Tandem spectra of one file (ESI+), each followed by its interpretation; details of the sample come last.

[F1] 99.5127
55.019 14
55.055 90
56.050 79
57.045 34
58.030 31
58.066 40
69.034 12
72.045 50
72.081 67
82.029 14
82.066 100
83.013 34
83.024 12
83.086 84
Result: No formula scored well. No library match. Retention 528 s.

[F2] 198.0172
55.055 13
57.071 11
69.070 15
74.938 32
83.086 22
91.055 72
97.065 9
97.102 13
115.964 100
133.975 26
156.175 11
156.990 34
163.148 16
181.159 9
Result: No formula scored well. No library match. Retention 519 s.

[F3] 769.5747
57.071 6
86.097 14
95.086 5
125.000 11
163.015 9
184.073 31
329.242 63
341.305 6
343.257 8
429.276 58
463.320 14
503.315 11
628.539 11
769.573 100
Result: Small ions: 95.086 C7H11+, 86.097 C5H12N+, 57.071 C4H9+. No formula scored well. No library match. Retention 518 s.

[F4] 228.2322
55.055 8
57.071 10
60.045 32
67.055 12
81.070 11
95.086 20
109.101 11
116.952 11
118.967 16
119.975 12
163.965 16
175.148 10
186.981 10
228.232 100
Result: Likely formula C14H29NO ([M+H]+, ion C14H30NO+). Retention 505 s.
Peak formulas, by exact mass: 55.055 C4H7+; 57.071 C4H9+; 60.045 C2H6NO+; 67.055 C5H7+; 81.070 C6H9+; 95.086 C7H11+; 109.101 C8H13+; 228.232 precursor
Ranked candidates for C14H29NO [M+H]+: Tetradecanamide, CCCCCCCCCCCCCC(N)=O, p=15%; N-dodecylacetamide, CCCCCCCCCCCCNC(C)=O, p=7%; something else, p=78%

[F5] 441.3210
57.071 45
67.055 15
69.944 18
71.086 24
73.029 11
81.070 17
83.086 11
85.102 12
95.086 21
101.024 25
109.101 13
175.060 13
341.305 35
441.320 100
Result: Best ion formula, uncertain: C25H45O6+. Retention 517 s.
Peak formulas, by exact mass: 57.071 C4H9+; 67.055 C5H7+; 71.086 C5H11+; 73.029 C3H5O2+; 81.070 C6H9+; 83.086 C6H11+; 85.102 C6H13+; 95.086 C7H11+; 101.024 C4H5O3+; 109.101 C8H13+; 175.060 C7H11O5+; 341.305 C21H41O3+; 441.320 precursor

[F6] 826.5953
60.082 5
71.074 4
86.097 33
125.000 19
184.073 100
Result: Likely formula C46H84NO9P ([M+H]+, ion C46H85NO9P+). Class: Glycerophospholipids. Retention 514 s.
Peak formulas, by exact mass: 60.082 C3H10N+; 86.097 C5H12N+; 125.000 C2H6O4P+; 184.073 C5H15NO4P+

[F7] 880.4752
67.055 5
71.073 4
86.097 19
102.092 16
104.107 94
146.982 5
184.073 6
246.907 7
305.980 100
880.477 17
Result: Small ions: 104.107 C5H14NO+, 102.092 C5H12NO+, 86.097 C5H12N+. Often a marker: 104.107 (choline); isomers are possible. No formula scored well. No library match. Retention 531 s.

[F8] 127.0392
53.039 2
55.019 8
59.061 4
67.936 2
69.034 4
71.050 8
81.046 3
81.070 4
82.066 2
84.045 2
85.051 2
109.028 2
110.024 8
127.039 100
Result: Composition C6H7O3+; not identified further. Retention 495 s.

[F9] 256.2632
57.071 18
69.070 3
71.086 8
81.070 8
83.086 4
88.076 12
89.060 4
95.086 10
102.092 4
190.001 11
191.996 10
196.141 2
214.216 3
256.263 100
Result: [M+H]+ of C16H33NO; a weak lead is Palmitamide, CCCCCCCCCCCCCCCC(N)=O or something close to it. Retention 502 s.
Peak formulas, by exact mass: 57.071 C4H9+; 69.070 C5H9+; 71.086 C5H11+; 81.070 C6H9+; 83.086 C6H11+; 88.076 C4H10NO+; 95.086 C7H11+; 102.092 C5H12NO+; 214.216 C13H28NO+ (loss of C3H6); 256.263 precursor
Ranked candidates for C16H33NO [M+H]+: Palmitamide, CCCCCCCCCCCCCCCC(N)=O, p=35%; something else, p=65%

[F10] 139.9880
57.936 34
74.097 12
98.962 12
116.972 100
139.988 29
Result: Likely inorganic or metal-containing ion. A better scan would help confirm this. Retention 515 s.

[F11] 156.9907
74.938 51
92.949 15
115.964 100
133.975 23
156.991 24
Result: Likely inorganic or metal-containing ion. Retention 529 s.

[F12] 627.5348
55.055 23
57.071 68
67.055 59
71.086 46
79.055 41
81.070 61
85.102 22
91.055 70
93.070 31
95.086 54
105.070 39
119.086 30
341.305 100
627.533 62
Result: Best ion formula, uncertain: C41H71O4+. Retention 523 s.
Peak formulas, by exact mass: 55.055 C4H7+; 57.071 C4H9+; 67.055 C5H7+; 71.086 C5H11+; 79.055 C6H7+; 81.070 C6H9+; 85.102 C6H13+; 91.055 C7H7+; 93.070 C7H9+; 95.086 C7H11+; 105.070 C8H9+; 119.086 C9H11+; 341.305 C21H41O3+; 627.533 precursor

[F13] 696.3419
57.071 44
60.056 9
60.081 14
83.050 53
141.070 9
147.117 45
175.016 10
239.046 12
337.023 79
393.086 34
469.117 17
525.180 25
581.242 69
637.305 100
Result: Small ions: 147.117 C11H15+, 141.070 C11H9+, 83.050 C5H7O+, 60.081 C3H10N+, 57.071 C4H9+. No formula scored well. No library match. Retention 508 s.

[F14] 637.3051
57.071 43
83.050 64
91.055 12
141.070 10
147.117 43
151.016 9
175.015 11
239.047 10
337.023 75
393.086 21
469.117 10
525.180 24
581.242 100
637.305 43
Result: Best ion formula, uncertain: C33H51O8P2+. Retention 515 s.
Peak formulas, by exact mass: 57.071 C4H9+; 83.050 C5H7O+; 91.055 C7H7+; 141.070 C11H9+; 147.117 C11H15+; 151.016 C4H8O4P+; 175.015 C6H8O4P+; 239.047 C11H12O4P+; 337.023 C11H15O8P2+; 393.086 C15H23O8P2+; 469.117 C21H27O8P2+; 525.180 C25H35O8P2+; 581.242 C29H43O8P2+ (loss of C4H8); 637.305 precursor

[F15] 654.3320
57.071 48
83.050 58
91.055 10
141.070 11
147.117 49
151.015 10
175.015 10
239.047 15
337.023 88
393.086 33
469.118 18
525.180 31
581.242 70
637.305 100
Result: Tentatively CC(C)(C)c1ccc(OP2(=O)OCC3(CO2)COP(=O)(Oc2ccc(C(C)(C)C)cc2C(C)(C)C)OC3)c(C(C)(C)C)c1 (C33H50O8P2, [M+NH4]+). Retention 505 s.
Peak formulas, by exact mass: 57.071 C4H9+; 83.050 C5H7O+; 91.055 C7H7+; 141.070 C11H9+; 147.117 C11H15+; 151.015 C4H8O4P+; 175.015 C6H8O4P+; 239.047 C11H12O4P+; 393.086 C15H23O8P2+; 469.118 C21H27O8P2+; 525.180 C25H35O8P2+; 581.242 C29H43O8P2+ (loss of C4H11N); 637.305 C33H51O8P2+ (loss of NH3)
Ranked candidates for C33H50O8P2 [M+NH4]+: CC(C)(C)c1ccc(OP2(=O)OCC3(CO2)COP(=O)(Oc2ccc(C(C)(C)C)cc2C(C)(C)C)OC3)c(C(C)(C)C)c1, p=51%; something else, p=49%

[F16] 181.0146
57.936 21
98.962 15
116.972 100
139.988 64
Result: Likely inorganic or metal-containing ion. Retention 502 s.

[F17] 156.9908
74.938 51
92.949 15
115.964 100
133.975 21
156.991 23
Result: Likely inorganic or metal-containing ion. Retention 507 s.

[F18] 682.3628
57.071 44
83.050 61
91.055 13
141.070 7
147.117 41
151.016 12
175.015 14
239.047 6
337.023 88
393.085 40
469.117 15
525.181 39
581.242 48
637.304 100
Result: Mass differences fit C2H7N to 637.304. Small ions: 147.117 C11H15+, 141.070 C11H9+, 91.055 C7H7+, 83.050 C5H7O+, 57.071 C4H9+. No formula scored well. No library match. Retention 505 s.

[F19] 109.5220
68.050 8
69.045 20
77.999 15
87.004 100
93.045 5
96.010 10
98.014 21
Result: No formula scored well. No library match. Retention 529 s.

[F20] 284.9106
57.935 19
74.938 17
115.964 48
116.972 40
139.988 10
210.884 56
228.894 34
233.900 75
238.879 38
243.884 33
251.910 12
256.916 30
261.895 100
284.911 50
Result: Likely inorganic or metal-containing ion. Retention 506 s.

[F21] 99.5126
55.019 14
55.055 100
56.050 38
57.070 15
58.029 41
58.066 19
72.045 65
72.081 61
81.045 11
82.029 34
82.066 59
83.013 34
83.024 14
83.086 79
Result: No formula scored well. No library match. Retention 503 s.

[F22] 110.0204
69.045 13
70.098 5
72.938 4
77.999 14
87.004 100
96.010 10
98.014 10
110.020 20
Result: Reads as magnesium adduct ion (MgC2H4N3O+). A better scan would help confirm this. Retention 514 s.

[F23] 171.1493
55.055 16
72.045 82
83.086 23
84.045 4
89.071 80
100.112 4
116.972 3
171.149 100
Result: Likely formula C9H18N2O ([M+H]+, ion C9H19N2O+). Retention 517 s.
Peak formulas, by exact mass: 55.055 C4H7+; 72.045 C3H6NO+ (loss of C6H13N); 83.086 C6H11+ (loss of C3H8N2O); 84.045 C4H6NO+ (loss of C5H13N); 89.071 C3H9N2O+ (loss of C6H10); 100.112 C6H14N+ (loss of C3H5NO); 171.149 precursor
Ranked candidates for C9H18N2O [M+H]+: 3-Cyclohexyl-1,1-dimethylurea, CN(C)C(=O)NC1CCCCC1, p=27%; something else, p=73%

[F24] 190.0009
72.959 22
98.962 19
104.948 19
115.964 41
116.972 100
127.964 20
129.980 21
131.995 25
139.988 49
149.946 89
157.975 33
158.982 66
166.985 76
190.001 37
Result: Likely inorganic or metal-containing ion. Retention 517 s.

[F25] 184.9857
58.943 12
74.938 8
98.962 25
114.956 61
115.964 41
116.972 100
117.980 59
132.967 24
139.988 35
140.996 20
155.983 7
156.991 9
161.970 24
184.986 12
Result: Likely inorganic or metal-containing ion. Retention 520 s.

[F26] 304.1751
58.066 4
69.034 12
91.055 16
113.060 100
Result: Likely C=C(C)C(=O)OCCOCCOCCOC(=O)C(=C)C (C14H22O6, [M+NH4]+). Class: Carboxylic acids and derivatives. Retention 502 s.
Peak formulas, by exact mass: 69.034 C4H5O+; 91.055 C7H7+; 113.060 C6H9O2+
Ranked candidates for C14H22O6 [M+NH4]+: C=C(C)C(=O)OCCOCCOCCOC(=O)C(=C)C, p=75%; something else, p=25%

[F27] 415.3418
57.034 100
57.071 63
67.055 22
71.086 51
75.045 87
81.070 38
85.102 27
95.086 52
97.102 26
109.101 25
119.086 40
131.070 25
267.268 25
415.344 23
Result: Likely formula C24H46O5 ([M+H]+, ion C24H47O5+). Class: Glycerolipids. Retention 496 s.
Peak formulas, by exact mass: 57.034 C3H5O+; 57.071 C4H9+; 67.055 C5H7+; 71.086 C5H11+; 75.045 C3H7O2+; 81.070 C6H9+; 85.102 C6H13+; 95.086 C7H11+; 97.102 C7H13+; 109.101 C8H13+; 119.086 C9H11+; 131.070 C6H11O3+; 267.268 C18H35O+; 415.344 precursor
Ranked candidates for C24H48O6 [M+H-H2O]+: 3-(2,3-Dihydroxypropoxy)-2-hydroxypropyl stearate, CCCCCCCCCCCCCCCCCC(=O)OCC(O)COCC(O)CO, p=11%; [2-(2,3-dihydroxypropoxy)-3-hydroxypropyl] octadecanoate, CCCCCCCCCCCCCCCCCC(=O)OCC(CO)OCC(O)CO, p=3%; something else, p=86%

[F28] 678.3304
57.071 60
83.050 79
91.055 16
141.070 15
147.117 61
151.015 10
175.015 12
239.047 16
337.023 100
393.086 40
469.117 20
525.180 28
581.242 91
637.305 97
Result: Small ions: 147.117 C11H15+, 141.070 C11H9+, 91.055 C7H7+, 83.050 C5H7O+, 57.071 C4H9+. Often a marker: 91.055 (benzyl or tropylium); isomers are possible. No formula scored well. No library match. Retention 508 s.

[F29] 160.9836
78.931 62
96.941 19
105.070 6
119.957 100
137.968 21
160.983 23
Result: Likely inorganic or metal-containing ion. Retention 502 s.

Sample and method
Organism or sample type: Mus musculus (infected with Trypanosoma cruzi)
Acquired on: Q Exactive
Study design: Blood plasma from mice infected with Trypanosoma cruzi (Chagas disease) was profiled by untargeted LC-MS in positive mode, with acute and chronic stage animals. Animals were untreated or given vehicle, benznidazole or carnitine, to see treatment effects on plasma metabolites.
Sample metadata: extract: methanol (100%); method: polar C18, positive mode, Q Exactive; material: blood plasma; run type: standard
Data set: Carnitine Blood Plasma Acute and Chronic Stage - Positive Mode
